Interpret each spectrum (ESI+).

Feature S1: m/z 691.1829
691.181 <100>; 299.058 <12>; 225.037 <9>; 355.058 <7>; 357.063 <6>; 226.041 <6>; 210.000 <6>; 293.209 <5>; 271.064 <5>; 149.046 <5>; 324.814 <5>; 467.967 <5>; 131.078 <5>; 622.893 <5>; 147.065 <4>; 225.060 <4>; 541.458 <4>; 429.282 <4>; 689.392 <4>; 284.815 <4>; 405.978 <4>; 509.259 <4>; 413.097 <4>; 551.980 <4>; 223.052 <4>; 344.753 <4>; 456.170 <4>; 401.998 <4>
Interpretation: Best ion formula, uncertain: C30H36NaO17+. (p = 0.53). RT = 13.4 min

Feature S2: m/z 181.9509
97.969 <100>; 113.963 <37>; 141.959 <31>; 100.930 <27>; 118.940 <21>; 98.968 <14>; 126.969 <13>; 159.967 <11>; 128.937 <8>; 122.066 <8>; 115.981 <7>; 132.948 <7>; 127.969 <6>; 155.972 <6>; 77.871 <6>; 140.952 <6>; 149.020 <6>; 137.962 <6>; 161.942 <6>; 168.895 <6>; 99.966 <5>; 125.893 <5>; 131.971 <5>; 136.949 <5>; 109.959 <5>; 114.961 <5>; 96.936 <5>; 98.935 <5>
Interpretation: Reads as inorganic or metal-containing ion. (p = 0.80). RT = 16.5 min

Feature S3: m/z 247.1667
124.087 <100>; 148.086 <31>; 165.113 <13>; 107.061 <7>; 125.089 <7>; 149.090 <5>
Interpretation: Best ion formula, uncertain: C12H19N6+. (p = 0.74). RT = 16.2 min

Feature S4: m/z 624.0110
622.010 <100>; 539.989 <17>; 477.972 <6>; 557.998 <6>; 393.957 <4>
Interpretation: Reads as inorganic or metal-containing ion. (p = 0.80). RT = 14.3 min

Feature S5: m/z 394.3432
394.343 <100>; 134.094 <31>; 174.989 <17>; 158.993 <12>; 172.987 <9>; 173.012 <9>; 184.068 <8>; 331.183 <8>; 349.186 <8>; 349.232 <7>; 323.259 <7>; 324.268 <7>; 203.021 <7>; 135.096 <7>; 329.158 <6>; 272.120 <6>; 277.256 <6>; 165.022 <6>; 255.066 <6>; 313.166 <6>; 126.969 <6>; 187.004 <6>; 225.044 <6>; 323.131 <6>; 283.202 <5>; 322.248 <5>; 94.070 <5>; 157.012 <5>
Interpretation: Best ion formula, uncertain: C28H44N+. This scan alone may not settle the call. RT = 13.3 min

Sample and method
Source: Homo sapiens
Instrument: maXis
Material: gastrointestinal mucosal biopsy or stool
Method: aqueous extract, maXis
Dataset: Human dataset
